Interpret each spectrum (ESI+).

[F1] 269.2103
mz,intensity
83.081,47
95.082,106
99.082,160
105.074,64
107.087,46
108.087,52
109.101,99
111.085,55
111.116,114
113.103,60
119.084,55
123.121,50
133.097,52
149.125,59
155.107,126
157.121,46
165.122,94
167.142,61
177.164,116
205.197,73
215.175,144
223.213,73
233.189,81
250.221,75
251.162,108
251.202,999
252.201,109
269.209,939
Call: Ion C16H29O3+, likely [M+H]+ of C16H28O3; structure open. Retention 5.7 min.

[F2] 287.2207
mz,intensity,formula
93.068,52,
95.087,111,
97.061,52,
97.099,82,C7H13+
107.087,68,
109.097,48,
111.042,66,C6H7O2+
121.100,72,C9H13+
177.163,730,C13H21+
178.169,97,
195.173,999,C13H23O+ loss of C3H8O3
196.176,45,
213.190,152,
222.159,51,
226.146,50,
250.227,51,
269.210,432,C16H29O3+ loss of H2O
270.216,77,
287.221,430,C16H31O4+ precursor
Call: Likely the lipid MG 13:1 (C16H30O4, [M+H]+). Retention 5.8 min.

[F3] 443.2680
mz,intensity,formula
133.089,41,
195.123,103,C8H19O5+
363.309,999,C20H43O5+ loss of SO3
364.313,194,
Call: Tentatively CCCCCCCCCCCCOCCOCCOCCOCCOS(=O)(=O)O or a related isomer (C20H42O8S, [M+H]+). This scan alone may not settle the call. Retention 5.8 min.
Possible structures for C20H42O8S [M+H]+ (probability): 0.51 CCCCCCCCCCCCOCCOCCOCCOCCOS(=O)(=O)O; 0.49 other

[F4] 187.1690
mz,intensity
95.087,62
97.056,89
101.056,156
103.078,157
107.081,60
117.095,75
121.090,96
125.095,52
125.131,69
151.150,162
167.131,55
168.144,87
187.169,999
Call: Ion C11H23O2+, likely [M+H]+ of C11H22O2; structure open. Retention 5.8 min.

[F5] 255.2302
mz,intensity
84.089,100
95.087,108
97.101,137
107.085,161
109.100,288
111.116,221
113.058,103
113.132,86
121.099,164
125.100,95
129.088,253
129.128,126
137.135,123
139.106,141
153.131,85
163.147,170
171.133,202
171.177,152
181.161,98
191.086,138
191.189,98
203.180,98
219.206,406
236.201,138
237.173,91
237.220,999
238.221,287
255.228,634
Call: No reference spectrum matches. Formula: undetermined. Mass differences fit H2O to 237.220. Small ions: 113.132 C8H17+, 111.116 C8H15+, 109.100 C8H13+, 97.101 C7H13+. Retention 5.8 min.

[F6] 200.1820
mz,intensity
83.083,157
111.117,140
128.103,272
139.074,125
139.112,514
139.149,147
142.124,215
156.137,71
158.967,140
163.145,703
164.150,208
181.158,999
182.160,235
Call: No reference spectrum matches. Formula: undetermined. Retention 5.9 min.

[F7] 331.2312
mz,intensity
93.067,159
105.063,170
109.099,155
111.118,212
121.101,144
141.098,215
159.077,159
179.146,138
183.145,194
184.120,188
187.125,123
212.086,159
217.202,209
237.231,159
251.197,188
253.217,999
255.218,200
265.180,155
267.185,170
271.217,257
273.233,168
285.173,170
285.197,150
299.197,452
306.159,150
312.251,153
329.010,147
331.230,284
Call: Tentative composition C18H35O3S+. This scan alone may not settle the call. Much of the strong signal is not assigned to this ion. Retention 5.9 min.

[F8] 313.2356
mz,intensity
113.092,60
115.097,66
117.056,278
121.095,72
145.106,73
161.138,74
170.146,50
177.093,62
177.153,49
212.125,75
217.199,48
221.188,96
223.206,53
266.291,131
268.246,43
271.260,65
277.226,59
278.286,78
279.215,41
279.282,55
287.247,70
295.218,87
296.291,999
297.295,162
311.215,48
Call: The ion is C18H33O4+. This scan alone may not settle the call. Much of the strong signal is not assigned to this ion. Retention 5.9 min.

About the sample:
Organism: Homo sapiens
Instrument: maXis
Preparation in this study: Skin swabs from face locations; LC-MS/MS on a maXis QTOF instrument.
Time: day 14, 88 hours after use
Material: facial skin swab
Treatment: Colgate facial cleanser
Data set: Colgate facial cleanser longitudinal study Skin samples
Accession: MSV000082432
